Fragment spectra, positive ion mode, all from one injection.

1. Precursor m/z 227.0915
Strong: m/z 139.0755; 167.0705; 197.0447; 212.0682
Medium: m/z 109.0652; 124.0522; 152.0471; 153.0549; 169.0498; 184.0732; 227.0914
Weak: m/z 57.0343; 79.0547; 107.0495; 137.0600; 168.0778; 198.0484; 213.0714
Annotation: By mass alone: 109.0652 C7H9O+, 107.0495 C7H7O+, 79.0547 C6H7+, 57.0343 C3H5O+. No formula scored well. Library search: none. tR 4.0 min.

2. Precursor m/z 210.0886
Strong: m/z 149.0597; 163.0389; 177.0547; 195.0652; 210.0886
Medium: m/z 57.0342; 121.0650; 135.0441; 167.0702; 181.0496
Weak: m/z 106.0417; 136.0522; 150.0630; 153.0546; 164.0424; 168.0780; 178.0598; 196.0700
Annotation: Reads as calcium adduct ion (CaC5H18N2O4+). tR 3.8 min.

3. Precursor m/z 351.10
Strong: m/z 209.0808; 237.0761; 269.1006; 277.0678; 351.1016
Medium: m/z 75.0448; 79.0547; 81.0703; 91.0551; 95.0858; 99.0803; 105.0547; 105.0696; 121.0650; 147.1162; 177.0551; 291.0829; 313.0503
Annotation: By mass alone: 105.0696 C8H9+, 105.0547 C4H9O3+, 95.0858 C7H11+, 91.0551 C7H7+, 81.0703 C6H9+, 79.0547 C6H7+, 75.0448 C3H7O2+. No formula scored well. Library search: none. tR 3.9 min.

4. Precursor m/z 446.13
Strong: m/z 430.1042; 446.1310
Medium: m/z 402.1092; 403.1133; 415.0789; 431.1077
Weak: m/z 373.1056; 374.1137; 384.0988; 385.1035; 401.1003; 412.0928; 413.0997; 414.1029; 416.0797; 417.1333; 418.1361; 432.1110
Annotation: Best ion formula, uncertain: C26H21O7+. What was isolated is the M+1 isotope of that ion. tR 3.9 min.

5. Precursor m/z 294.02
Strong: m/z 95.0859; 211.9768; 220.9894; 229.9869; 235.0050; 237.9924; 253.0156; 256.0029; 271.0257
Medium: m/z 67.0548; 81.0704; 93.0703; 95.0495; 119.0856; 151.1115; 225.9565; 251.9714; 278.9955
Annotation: By mass alone: 93.0703 C7H9+, 81.0704 C6H9+, 67.0548 C5H7+. No formula scored well. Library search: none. tR 3.7 min.

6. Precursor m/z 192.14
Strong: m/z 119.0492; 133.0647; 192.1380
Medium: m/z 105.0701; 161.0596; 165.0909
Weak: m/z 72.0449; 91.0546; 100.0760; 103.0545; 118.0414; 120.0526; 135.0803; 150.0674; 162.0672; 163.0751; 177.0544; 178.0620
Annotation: By mass alone: 105.0701 C8H9+, 103.0545 C8H7+, 100.0760 C5H10NO+. No formula scored well. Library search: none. tR 3.7 min.

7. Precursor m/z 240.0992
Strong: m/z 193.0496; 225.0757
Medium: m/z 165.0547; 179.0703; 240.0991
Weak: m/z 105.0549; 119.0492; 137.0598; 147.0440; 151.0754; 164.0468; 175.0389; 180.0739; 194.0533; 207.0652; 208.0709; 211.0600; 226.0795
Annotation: No formula scored well. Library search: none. tR 4.0 min.

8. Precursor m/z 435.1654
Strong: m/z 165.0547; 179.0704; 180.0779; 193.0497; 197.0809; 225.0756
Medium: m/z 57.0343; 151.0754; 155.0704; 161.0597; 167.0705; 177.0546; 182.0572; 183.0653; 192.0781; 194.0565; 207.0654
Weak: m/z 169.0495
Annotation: By mass alone: 57.0343 C3H5O+. No formula scored well. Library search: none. tR 3.7 min.

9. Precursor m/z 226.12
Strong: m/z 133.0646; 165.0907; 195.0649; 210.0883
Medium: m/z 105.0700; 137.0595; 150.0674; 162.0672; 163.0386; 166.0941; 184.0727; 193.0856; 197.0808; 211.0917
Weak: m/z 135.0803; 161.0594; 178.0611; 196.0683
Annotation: By mass alone: 105.0700 C8H9+. No formula scored well. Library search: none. tR 3.9 min.

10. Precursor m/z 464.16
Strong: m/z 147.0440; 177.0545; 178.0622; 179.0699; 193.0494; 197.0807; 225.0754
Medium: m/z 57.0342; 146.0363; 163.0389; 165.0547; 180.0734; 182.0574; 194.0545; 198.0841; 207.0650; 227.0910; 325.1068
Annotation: By mass alone: 57.0342 C3H5O+. No formula scored well. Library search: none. tR 3.8 min.

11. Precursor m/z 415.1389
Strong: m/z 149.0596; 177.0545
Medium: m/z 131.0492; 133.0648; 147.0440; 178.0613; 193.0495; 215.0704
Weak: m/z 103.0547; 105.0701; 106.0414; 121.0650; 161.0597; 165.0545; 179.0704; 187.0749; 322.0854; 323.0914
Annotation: By mass alone: 105.0701 C8H9+. No formula scored well. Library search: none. tR 4.0 min.

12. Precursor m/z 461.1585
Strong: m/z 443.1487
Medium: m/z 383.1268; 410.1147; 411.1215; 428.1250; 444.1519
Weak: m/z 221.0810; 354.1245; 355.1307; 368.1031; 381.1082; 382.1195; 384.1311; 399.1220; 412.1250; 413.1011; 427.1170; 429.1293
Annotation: No formula scored well. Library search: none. tR 4.0 min.

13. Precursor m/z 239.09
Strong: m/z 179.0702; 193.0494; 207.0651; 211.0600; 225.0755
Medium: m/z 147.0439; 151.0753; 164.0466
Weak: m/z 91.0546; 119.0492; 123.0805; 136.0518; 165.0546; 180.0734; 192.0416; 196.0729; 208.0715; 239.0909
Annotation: No formula scored well. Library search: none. tR 4.1 min.

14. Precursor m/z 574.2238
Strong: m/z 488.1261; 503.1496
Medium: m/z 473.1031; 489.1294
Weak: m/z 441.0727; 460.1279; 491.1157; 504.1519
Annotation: No formula scored well. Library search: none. tR 4.0 min.

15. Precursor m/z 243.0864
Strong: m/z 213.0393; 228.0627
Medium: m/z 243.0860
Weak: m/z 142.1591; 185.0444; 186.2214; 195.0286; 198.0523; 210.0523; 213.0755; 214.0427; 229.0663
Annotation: No formula scored well. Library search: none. tR 3.7 min.

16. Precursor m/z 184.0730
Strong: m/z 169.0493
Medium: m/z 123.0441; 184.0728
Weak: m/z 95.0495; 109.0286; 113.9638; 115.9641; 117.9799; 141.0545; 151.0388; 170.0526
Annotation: No formula scored well. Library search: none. tR 3.9 min.

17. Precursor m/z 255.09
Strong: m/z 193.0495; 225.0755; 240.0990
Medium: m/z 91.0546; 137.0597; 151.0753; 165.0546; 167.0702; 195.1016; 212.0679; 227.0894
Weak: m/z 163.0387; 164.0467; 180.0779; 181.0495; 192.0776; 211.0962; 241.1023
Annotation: By mass alone: 91.0546 C7H7+. No formula scored well. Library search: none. tR 3.9 min.

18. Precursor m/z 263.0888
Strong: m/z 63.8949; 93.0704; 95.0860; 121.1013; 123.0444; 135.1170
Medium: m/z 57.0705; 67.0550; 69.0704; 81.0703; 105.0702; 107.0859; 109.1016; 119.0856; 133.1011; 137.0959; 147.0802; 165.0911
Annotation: By mass alone: 135.1170 C10H15+, 133.1011 C10H13+, 123.0444 C7H7O2+, 121.1013 C9H13+, 119.0856 C9H11+, 109.1016 C8H13+, 107.0859 C8H11+, 105.0702 C8H9+, 95.0860 C7H11+, 93.0704 C7H9+, 81.0703 C6H9+, 69.0704 C5H9+, 67.0550 C5H7+, 57.0705 C4H9+. No formula scored well. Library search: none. tR 4.1 min.

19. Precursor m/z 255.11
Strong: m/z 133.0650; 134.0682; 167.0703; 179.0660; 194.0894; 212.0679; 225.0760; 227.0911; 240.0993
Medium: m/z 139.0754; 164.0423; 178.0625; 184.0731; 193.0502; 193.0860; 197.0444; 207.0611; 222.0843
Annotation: No formula scored well. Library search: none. tR 3.7 min.

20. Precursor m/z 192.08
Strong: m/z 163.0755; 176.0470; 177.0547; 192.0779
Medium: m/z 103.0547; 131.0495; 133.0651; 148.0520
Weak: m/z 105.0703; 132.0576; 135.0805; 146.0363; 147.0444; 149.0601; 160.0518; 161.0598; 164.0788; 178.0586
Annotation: By mass alone: 103.0547 C8H7+. No formula scored well. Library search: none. tR 4.0 min.

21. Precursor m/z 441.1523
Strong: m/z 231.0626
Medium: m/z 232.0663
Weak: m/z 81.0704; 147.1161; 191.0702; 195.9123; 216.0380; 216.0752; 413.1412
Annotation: No formula scored well. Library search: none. tR 4.0 min.

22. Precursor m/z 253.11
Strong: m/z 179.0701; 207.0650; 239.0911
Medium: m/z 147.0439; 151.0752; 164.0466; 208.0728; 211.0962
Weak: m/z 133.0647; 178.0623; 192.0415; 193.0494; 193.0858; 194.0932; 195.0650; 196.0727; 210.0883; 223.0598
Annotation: Reads as calcium adduct ion (CaC12H21O3+). tR 4.1 min.

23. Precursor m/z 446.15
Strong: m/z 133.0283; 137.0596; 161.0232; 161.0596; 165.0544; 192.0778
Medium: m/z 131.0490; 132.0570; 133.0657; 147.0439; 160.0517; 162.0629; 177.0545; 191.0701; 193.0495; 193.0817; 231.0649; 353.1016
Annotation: Best ion formula, uncertain: C23H25O9+. What was isolated is the M+1 isotope of that ion. tR 3.8 min.

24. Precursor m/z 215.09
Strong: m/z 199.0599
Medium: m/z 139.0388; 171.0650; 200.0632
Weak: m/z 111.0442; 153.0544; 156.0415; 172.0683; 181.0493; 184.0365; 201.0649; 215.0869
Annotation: No formula scored well. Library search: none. tR 4.0 min.

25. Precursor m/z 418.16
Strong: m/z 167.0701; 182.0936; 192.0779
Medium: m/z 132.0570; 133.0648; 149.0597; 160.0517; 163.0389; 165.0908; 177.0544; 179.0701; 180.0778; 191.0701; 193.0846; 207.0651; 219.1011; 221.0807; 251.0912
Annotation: No formula scored well. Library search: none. tR 4.0 min.

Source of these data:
Organism: Euphorbiaceae
Instrument: Q-Exactive Plus
Preparation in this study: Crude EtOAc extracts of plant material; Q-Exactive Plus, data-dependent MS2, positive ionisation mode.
Material: plant crude extract
Method: Q-Exactive Plus, ddMS2, positive mode
Extract: ethyl acetate
Setting: New Caledonia
Study: New Caledonian Euphorbiaceae part1
Tags: euphorbiaceae, new-caledonia
